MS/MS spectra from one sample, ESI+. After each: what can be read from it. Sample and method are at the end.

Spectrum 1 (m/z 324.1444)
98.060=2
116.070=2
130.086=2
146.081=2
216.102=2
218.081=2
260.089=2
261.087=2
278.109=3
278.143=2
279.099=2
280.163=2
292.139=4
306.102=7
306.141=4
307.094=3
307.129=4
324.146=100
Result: Fragments with one fitting formula: 146.081 C6H12NO3+, 130.086 C6H12NO2+, 116.070 C5H10NO2+, 98.060 C5H8NO+. No confident formula. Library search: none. It comes off at 62 s.

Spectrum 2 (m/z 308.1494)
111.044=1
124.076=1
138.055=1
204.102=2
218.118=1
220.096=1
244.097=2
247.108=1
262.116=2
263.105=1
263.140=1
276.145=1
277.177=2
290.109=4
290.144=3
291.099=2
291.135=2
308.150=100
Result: Best ion formula, uncertain: C16H22NO5+. It comes off at 63 s.

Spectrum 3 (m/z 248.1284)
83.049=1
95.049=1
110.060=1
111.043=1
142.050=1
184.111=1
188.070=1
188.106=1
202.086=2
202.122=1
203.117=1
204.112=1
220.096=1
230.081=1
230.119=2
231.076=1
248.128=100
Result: Mass differences fit H2O to 230.119, CH2O2 to 202.122, C2H6O to 202.086, CH2O2 + H2O to 184.111. Ion formula C14H18NO3+; adduct and structure open. A better scan would help confirm this. It comes off at 64 s.

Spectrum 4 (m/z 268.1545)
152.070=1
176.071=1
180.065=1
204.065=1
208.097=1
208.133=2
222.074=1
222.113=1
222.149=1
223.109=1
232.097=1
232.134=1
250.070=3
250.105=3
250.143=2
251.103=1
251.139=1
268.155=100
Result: Mass differences fit H2O to 250.143, 2 H2O to 232.134, CH2O2 to 222.149, C2H4O2 to 208.133. Ion C14H22NO4+, likely [M+H]+ of C14H21NO4; structure open. A better scan would help confirm this. It comes off at 65 s.
Chance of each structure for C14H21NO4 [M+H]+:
- Aspersitin, CCC(C)C(=O)C1=C(N)C(C)(O)C(=O)C(C)=C1OC: 11%
- none of these: 89%

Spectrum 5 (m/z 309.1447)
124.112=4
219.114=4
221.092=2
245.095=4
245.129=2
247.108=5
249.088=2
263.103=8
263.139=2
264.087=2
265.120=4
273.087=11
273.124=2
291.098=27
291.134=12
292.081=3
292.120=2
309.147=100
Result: Mass differences fit H2O to 291.134, C2H6O to 263.103. Ion formula C15H21N2O5+; adduct and structure open. It comes off at 65 s.

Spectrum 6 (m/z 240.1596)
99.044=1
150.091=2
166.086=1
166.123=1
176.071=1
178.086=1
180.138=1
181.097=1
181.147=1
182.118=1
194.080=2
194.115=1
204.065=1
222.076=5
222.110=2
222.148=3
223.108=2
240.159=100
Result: Mass differences fit H2O to 222.148, C2H4O2 to 180.138. Best ion formula, uncertain: C13H22NO3+. A better scan would help confirm this. It comes off at 69 s.

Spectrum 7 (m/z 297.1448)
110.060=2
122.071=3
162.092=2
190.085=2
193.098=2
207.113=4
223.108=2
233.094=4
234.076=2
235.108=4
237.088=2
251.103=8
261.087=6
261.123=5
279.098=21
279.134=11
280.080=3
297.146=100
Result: Mass differences fit H2O to 279.134, 2 H2O to 261.123, C2H6O to 251.103. Best ion formula, uncertain: C14H21N2O5+. This ion alone may not settle the call. It comes off at 69 s.

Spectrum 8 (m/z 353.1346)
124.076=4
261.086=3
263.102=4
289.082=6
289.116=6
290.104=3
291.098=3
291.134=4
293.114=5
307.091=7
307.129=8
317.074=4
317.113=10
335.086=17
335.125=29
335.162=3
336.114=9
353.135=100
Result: Mass differences fit H2O to 335.125, 2 H2O to 317.113, CH2O2 to 307.129, C2H4O2 to 293.114. Fragment formulas: 335.125 C16H19N2O6+, 317.113 C16H17N2O5+. Best ion formula, uncertain: C16H21N2O7+. It comes off at 70 s.

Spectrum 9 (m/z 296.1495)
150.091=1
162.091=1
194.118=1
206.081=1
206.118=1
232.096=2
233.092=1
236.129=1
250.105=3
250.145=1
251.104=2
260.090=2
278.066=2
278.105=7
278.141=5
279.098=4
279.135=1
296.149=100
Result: Mass differences fit CH2O2 to 250.145, C2H4O2 to 236.129, C6H10O4 to 150.091. Ion formula C15H22NO5+; adduct and structure open. This ion alone may not settle the call. It comes off at 71 s.

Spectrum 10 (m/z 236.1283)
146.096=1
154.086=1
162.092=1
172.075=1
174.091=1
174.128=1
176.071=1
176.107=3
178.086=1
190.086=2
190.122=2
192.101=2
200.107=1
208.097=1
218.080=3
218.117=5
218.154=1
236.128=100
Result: Mass differences fit H2O to 218.117, CH2O2 to 190.122, C2H6O to 190.086, C2H4O2 to 176.107. Ion C13H18NO3+, likely [M+H]+ of C13H17NO3; structure open. It comes off at 72 s.
Chance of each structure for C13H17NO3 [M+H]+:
- Virosine B, O=C1C=C2CC3C(O)CC2(O1)C1CCCCN31: 17%
- O=C1C=C2CC(O)C3CC2(O1)C1CCCCN31: 4%
- O=C1C=C2C(O)CC3CC2(O1)C1CCCCN31: 3%
- none of these: 76%

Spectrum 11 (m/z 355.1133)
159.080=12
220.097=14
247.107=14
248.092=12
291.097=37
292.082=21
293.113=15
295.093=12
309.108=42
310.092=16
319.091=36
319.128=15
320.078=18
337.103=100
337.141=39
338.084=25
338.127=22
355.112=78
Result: Mass differences fit H2O to 337.103, 2 H2O to 319.091, CH2O2 to 309.108, CH2O2 + H2O to 291.097. Fragments: 337.103 C15H17N2O7+, 309.108 C14H17N2O6+, 291.097 C14H15N2O5+. Ion C15H19N2O8+, likely [M+H]+ of C15H18N2O8; structure open. It comes off at 76 s.

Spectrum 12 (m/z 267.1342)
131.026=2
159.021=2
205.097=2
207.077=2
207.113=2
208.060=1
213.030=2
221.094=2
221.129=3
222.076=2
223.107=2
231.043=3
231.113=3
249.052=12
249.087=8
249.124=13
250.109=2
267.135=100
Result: Mass differences fit H2O to 249.124, 2 H2O to 231.113, C2H7N to 222.076, CH2O2 to 221.129. Best ion formula, uncertain: C13H19N2O4+. A better scan would help confirm this. It comes off at 76 s.

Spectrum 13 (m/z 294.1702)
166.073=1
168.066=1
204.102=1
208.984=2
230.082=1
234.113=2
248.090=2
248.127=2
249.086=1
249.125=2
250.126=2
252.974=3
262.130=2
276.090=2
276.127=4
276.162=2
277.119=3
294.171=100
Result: Fragment formulas: 234.113 C13H16NO3+, 204.102 C12H14NO2+, 168.066 C8H10NO3+. Best ion formula, uncertain: C16H24NO4+. It comes off at 77 s.

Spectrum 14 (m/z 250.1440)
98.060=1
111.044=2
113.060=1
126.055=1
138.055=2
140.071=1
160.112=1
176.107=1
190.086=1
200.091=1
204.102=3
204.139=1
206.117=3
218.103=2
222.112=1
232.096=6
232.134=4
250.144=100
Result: Mass differences fit H2O to 232.134, C2H4 to 222.112, CH2O2 to 204.139, C2H6O to 204.102. Ion formula C14H20NO3+; adduct and structure open. It comes off at 82 s.

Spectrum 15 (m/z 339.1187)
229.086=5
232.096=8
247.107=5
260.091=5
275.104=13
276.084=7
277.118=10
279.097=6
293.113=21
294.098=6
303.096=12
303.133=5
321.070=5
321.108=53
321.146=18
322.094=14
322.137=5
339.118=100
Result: Mass differences fit H2O to 321.108, CH3NO to 294.098, CH2O2 to 293.113, C2H4O2 to 279.097. Ion C15H19N2O7+, likely [M+H]+ of C15H18N2O7; structure open. It comes off at 84 s.

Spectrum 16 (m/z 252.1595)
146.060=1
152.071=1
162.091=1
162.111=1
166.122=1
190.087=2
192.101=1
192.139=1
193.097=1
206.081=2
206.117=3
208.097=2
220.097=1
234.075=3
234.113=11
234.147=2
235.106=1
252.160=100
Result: Mass differences fit C2H6O to 206.117, C2H4O2 to 192.139. Best ion formula, uncertain: C14H22NO3+. It comes off at 85 s.

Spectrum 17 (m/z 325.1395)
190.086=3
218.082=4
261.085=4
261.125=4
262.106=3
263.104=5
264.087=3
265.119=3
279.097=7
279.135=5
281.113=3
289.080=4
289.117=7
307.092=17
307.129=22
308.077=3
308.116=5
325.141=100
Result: Mass differences fit H2O to 307.129, 2 H2O to 289.117, CH2O2 to 279.135, C2H6O to 279.097. Ion C15H21N2O6+, likely [M+H]+ of C15H20N2O6; structure open. It comes off at 85 s.

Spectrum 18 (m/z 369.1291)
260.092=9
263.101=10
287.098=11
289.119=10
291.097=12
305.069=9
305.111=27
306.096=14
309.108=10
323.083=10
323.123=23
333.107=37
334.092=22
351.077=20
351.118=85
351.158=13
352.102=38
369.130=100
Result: Mass differences fit NH3 to 352.102, H2O to 351.118, H2O + NH3 to 334.092, CH2O2 to 323.123. No confident formula. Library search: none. It comes off at 85 s.

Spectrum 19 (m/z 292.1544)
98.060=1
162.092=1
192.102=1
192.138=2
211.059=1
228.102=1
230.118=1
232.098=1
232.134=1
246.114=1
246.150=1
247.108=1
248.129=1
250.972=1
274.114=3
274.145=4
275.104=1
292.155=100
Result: Mass differences fit CH2O2 to 246.150, C2H4O2 to 232.134. Main product ions: 248.129 C14H18NO3+, 232.134 C14H18NO2+, 230.118 C14H16NO2+, 228.102 C14H14NO2+, 192.138 C12H18NO+, 98.060 C5H8NO+. Ion C16H22NO4+, likely [M+H]+ of C16H21NO4; structure open. It comes off at 90 s.
Chance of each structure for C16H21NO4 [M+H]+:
- 4-cyano-4-(3,4-dimethoxyphenyl)-5-methylhexanoic acid, COc1ccc(C(C#N)(CCC(=O)O)C(C)C)cc1OC: 29%
- O=C1C=C2C(O)(CCCN3CCC4=CCC(O)CC423)CO1: 6%
- CC(O)CC12C3CCCN1C=CC(=O)C2C1CC3OC1=O (in silico): 3%
- none of these: 62%

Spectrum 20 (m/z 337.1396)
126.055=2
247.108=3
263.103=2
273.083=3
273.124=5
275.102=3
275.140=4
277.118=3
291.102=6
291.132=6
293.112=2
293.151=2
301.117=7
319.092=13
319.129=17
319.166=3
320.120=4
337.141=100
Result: Mass differences fit H2O to 319.129, CO2 to 293.151, C2H4O2 to 277.118, CH2O2 + H2O to 273.124. Best ion formula, uncertain: C16H21N2O6+. It comes off at 90 s.

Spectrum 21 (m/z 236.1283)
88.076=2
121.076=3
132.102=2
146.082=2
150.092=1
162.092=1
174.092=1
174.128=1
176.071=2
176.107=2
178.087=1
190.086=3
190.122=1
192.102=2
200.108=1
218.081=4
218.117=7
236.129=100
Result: Mass differences fit H2O to 218.117, CH2O2 to 190.122, C2H6O to 190.086, C2H4O2 to 176.107. Main product ions: 218.117 C13H16NO2+, 190.086 C11H12NO2+, 146.082 C6H12NO3+, 88.076 C4H10NO+. Ion C13H18NO3+, likely [M+H]+ of C13H17NO3; structure open. It comes off at 92 s.

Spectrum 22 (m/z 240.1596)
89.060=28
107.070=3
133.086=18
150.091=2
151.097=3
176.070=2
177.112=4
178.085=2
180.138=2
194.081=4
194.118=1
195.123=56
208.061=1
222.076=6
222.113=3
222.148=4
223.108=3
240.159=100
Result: Ion formula C13H22NO3+; adduct and structure open. A better scan would help confirm this. It comes off at 95 s.

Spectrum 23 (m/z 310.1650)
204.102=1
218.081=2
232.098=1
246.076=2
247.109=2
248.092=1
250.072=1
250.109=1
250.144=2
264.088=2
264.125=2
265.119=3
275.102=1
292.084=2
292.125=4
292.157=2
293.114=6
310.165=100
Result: Mass differences fit C2H4O2 to 250.144. Ion formula C16H24NO5+; adduct and structure open. This ion alone may not settle the call. It comes off at 97 s.

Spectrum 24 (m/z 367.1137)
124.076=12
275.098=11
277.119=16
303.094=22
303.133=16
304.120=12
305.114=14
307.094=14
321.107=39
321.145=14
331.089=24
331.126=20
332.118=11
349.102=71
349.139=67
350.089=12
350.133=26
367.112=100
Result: Mass differences fit C2H4O2 to 307.094. Fragments with one fitting formula: 124.076 C7H10NO+. No confident formula. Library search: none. It comes off at 97 s.

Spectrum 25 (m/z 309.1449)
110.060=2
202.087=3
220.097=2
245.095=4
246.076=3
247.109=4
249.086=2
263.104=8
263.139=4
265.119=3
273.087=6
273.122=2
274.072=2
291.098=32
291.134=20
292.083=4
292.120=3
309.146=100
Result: Mass differences fit H2O to 291.134, CH2O2 to 263.139. Ion formula C15H21N2O5+; adduct and structure open. It comes off at 98 s.

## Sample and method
Source given for the study: environmental samples
Acquired on: Q Exactive
Material: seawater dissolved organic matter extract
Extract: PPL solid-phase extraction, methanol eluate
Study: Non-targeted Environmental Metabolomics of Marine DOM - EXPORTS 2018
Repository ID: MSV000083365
